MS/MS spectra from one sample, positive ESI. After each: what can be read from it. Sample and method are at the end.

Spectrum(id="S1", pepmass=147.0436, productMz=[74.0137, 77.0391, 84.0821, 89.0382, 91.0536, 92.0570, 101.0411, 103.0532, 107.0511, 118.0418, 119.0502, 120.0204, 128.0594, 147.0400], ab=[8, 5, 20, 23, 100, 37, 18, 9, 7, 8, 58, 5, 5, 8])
Fragments with one fitting formula: 103.0532 C8H7+, 91.0536 C7H7+, 89.0382 C7H5+, 77.0391 C6H5+. Commonly read as 91.0536 (benzyl or tropylium), though other structures fit. No formula scored well. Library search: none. Elutes at 3.5 min.

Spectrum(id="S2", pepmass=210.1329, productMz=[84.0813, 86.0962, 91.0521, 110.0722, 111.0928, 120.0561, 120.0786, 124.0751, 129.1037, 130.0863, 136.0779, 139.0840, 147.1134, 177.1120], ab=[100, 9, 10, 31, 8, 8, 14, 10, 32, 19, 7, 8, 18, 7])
Fragments with one fitting formula: 86.0962 C5H12N+, 84.0813 C5H10N+. Commonly read as 84.0813 (lysine or pipecolate immonium), though other structures fit. No formula scored well. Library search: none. Elutes at 3.6 min.

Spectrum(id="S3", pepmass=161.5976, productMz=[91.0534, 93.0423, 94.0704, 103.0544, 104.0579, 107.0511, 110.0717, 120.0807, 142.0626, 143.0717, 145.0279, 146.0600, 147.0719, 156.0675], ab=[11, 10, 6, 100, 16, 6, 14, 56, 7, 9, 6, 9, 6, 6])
No formula scored well. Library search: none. Elutes at 3.4 min.

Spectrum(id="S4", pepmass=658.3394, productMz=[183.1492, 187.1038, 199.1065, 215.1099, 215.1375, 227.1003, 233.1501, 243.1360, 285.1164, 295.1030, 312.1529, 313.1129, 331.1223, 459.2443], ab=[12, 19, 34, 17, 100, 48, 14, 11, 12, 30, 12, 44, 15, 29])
No formula scored well. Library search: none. Elutes at 3.5 min.

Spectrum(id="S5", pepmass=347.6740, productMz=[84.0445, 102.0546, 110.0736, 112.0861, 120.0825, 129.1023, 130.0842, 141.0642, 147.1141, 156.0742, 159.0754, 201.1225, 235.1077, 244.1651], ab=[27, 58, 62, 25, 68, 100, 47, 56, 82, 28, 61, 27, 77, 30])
Fragments with one fitting formula: 129.1023 C6H13N2O+, 112.0861 C5H10N3+, 102.0546 C4H8NO2+, 84.0445 C4H6NO+. Commonly read as 84.0445 (glutamate or glutamine fragment), though other structures fit. No formula scored well. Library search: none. Elutes at 3.8 min.

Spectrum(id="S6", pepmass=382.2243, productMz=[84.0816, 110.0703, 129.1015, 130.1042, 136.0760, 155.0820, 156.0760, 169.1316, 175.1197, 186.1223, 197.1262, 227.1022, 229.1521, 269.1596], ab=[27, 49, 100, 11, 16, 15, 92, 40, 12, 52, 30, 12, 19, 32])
Fragments with one fitting formula: 156.0760 C6H10N3O2+, 136.0760 C8H10NO+, 110.0703 C5H8N3+, 84.0816 C5H10N+. Commonly read as 136.0760 (tyrosine immonium), 110.0703 (histidine immonium), 84.0816 (lysine or pipecolate immonium), though other structures fit. No formula scored well. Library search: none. Elutes at 3.6 min.

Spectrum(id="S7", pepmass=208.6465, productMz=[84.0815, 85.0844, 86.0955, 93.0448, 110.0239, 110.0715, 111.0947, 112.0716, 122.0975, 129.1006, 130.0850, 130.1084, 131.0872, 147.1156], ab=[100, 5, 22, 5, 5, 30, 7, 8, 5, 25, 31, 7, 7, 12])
No formula scored well. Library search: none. Elutes at 3.5 min.

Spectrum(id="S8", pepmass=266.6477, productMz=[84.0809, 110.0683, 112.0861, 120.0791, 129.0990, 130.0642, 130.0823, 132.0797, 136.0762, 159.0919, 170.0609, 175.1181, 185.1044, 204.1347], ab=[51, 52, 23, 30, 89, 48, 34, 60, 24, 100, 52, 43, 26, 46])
No formula scored well. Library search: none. Elutes at 3.8 min.

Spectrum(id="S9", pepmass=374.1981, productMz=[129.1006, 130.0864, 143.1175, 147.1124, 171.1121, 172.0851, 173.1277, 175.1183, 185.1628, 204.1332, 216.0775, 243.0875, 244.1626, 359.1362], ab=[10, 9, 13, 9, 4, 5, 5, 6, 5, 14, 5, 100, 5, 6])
Fragments with one fitting formula: 147.1124 C6H15N2O2+, 130.0864 C6H12NO2+. No formula scored well. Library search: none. Elutes at 3.2 min.

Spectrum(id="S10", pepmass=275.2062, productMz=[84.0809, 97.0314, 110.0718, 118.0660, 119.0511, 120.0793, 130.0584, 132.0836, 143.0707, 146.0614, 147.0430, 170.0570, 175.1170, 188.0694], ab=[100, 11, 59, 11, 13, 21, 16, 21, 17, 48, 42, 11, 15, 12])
Fragments with one fitting formula: 84.0809 C5H10N+. Commonly read as 84.0809 (lysine or pipecolate immonium), though other structures fit. No formula scored well. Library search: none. Elutes at 3.5 min.

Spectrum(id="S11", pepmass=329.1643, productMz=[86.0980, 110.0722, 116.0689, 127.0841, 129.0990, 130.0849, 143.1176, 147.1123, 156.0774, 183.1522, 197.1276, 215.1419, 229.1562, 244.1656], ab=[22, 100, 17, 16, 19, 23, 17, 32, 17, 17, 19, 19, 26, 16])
Fragments with one fitting formula: 147.1123 C6H15N2O2+. No formula scored well. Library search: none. Elutes at 3.2 min.

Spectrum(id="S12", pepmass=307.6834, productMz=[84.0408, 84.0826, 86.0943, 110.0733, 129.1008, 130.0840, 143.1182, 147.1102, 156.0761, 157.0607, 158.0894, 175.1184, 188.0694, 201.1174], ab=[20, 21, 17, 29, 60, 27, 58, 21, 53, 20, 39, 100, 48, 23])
No formula scored well. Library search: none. Elutes at 3.4 min.

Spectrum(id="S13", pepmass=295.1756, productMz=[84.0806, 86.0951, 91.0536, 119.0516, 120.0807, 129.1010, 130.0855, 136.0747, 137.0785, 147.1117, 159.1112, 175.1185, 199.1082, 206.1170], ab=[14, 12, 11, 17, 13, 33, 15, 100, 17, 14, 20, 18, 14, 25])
Fragments with one fitting formula: 147.1117 C6H15N2O2+, 120.0807 C8H10N+, 91.0536 C7H7+, 84.0806 C5H10N+. Tentative formulas, best first: C14H23N4O3+ (67% of fragment height). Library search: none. Elutes at 3.4 min.

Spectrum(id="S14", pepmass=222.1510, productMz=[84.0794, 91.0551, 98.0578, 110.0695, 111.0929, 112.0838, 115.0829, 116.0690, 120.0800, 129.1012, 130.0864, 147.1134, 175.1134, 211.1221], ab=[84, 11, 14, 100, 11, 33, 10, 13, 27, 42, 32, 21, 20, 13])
Fragments with one fitting formula: 130.0864 C6H12NO2+. No formula scored well. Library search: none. Elutes at 3.7 min.

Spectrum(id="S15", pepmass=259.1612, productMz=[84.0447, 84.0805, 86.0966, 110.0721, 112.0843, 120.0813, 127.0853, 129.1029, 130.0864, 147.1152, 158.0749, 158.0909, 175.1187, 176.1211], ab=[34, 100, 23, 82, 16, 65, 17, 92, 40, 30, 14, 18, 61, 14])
Fragments with one fitting formula: 129.1029 C6H13N2O+, 86.0966 C5H12N+. Commonly read as 86.0966 (leucine or isoleucine immonium), though other structures fit. No formula scored well. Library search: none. Elutes at 3.7 min.

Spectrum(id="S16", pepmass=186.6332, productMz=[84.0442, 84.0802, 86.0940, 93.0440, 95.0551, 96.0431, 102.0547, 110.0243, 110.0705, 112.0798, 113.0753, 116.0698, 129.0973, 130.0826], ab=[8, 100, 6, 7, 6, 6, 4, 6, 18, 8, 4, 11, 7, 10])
No formula scored well. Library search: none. Elutes at 3.7 min.

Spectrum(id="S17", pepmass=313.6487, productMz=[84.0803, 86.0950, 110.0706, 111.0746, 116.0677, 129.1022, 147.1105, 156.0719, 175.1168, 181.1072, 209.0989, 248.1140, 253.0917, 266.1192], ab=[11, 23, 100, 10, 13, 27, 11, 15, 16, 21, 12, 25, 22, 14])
Fragments with one fitting formula: 110.0706 C5H8N3+, 84.0803 C5H10N+. Commonly read as 110.0706 (histidine immonium), though other structures fit. No formula scored well. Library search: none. Elutes at 3.6 min.

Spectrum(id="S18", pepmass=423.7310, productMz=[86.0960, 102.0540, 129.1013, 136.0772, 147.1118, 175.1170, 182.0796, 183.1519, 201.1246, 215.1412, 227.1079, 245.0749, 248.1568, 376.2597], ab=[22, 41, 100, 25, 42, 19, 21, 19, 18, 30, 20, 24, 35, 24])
Fragments with one fitting formula: 147.1118 C6H15N2O2+, 102.0540 C4H8NO2+, 86.0960 C5H12N+. Commonly read as 86.0960 (leucine or isoleucine immonium), though other structures fit. No formula scored well. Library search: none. Elutes at 3.3 min.

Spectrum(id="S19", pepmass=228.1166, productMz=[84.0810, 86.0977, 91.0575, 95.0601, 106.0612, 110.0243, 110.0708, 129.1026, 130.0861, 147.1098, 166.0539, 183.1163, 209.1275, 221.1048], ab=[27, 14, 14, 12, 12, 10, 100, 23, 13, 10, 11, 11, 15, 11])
Ion formula probably C9H15N4O3+. What was isolated is the M+1 isotope of that ion. Estimated probability 0.66. Elutes at 3.2 min.

Spectrum(id="S20", pepmass=614.3139, productMz=[169.1327, 175.1068, 183.1461, 187.1066, 197.1276, 202.0836, 229.1529, 230.0763, 272.1598, 273.1618, 284.1197, 308.1235, 343.1595, 357.1800], ab=[32, 13, 7, 11, 62, 15, 7, 49, 100, 19, 9, 8, 28, 7], ion=["C9H17N2O+", "C7H15N2O3+", "", "C8H15N2O3+", "C10H17N2O2+", "C8H8N7+", "", "C8H12N3O5+", "", "", "C7H18N5O7+", "", "", "C20H25N2O4+"])
C26H44N7O10+; most likely C26H43N7O10 as [M+H]+. No structure assigned. Class: Polypeptides. Estimated probability 0.87. Elutes at 3.2 min.

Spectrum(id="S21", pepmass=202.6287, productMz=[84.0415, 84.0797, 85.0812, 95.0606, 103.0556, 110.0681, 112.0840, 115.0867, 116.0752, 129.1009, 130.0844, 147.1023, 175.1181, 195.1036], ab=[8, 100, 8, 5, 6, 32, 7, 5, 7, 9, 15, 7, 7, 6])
No formula scored well. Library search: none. Elutes at 3.7 min.

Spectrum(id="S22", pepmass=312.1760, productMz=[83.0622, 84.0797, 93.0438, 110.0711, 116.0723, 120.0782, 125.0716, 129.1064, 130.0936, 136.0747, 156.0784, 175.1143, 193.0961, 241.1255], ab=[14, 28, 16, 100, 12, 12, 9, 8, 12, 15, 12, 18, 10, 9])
Fragments with one fitting formula: 125.0716 C6H9N2O+, 93.0438 C5H5N2+, 84.0797 C5H10N+. Commonly read as 84.0797 (lysine or pipecolate immonium), though other structures fit. No formula scored well. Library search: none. Elutes at 3.3 min.

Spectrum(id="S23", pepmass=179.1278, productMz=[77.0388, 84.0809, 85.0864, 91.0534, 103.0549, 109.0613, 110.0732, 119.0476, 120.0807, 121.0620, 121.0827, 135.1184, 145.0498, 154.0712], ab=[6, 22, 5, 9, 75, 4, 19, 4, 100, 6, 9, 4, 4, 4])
Fragments with one fitting formula: 120.0807 C8H10N+, 84.0809 C5H10N+. Commonly read as 120.0807 (phenylalanine immonium), 84.0809 (lysine or pipecolate immonium), though other structures fit. Tentative formulas, best first: C9H15N4+ (56% of fragment height). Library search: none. Elutes at 3.3 min.

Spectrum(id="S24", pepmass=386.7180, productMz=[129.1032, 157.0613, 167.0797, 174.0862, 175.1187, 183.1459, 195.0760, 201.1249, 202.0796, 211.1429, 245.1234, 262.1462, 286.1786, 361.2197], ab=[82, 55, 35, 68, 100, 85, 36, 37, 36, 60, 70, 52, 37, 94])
Fragments with one fitting formula: 174.0862 C6H12N3O3+. No formula scored well. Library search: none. Elutes at 3.7 min.

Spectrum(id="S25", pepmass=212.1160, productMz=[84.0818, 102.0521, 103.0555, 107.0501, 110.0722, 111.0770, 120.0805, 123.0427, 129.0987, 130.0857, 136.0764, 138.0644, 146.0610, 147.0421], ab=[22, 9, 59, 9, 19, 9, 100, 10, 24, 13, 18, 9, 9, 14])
Fragments with one fitting formula: 136.0764 C8H10NO+, 120.0805 C8H10N+. Commonly read as 136.0764 (tyrosine immonium), 120.0805 (phenylalanine immonium), though other structures fit. No formula scored well. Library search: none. Elutes at 3.2 min.

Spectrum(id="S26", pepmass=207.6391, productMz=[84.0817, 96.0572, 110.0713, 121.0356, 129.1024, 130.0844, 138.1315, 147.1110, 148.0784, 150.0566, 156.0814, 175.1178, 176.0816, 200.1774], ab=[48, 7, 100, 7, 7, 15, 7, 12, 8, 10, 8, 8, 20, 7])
No formula scored well. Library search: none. Elutes at 3.4 min.

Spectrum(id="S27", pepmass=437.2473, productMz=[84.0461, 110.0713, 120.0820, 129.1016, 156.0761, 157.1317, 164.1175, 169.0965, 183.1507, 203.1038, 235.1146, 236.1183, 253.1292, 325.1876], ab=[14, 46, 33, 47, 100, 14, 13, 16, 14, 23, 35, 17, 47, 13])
Fragments with one fitting formula: 164.1175 C9H14N3+, 156.0761 C6H10N3O2+. No formula scored well. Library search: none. Elutes at 3.4 min.

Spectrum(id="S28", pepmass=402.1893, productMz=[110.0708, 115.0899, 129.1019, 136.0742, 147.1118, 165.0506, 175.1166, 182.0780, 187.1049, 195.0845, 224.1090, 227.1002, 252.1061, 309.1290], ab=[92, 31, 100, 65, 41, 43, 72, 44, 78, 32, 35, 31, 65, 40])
Fragments with one fitting formula: 147.1118 C6H15N2O2+. No formula scored well. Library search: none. Elutes at 3.7 min.

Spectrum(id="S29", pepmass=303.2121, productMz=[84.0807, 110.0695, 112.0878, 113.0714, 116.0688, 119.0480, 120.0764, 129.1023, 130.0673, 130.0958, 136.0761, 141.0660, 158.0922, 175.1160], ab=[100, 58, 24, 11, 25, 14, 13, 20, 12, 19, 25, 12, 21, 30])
Fragments with one fitting formula: 129.1023 C6H13N2O+, 113.0714 C5H9N2O+, 84.0807 C5H10N+. Commonly read as 84.0807 (lysine or pipecolate immonium), though other structures fit. No formula scored well. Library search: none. Elutes at 3.7 min.

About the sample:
Sample origin: Mus musculus
Acquired on: maXis
This injection: health: healthy; material: jejunum; extract: methanol-water (7:3); treatment: vehicle gavage; method: C18 reverse phase, ESI positive, maXis Impact HD; background: antibiotic treated (ampicillin, vancomycin, neomycin, metronidazole)
Title: Antibiotic Mice All Tissue
Tags: Antibiotics, Bile Acids, Mice tissue
Accession: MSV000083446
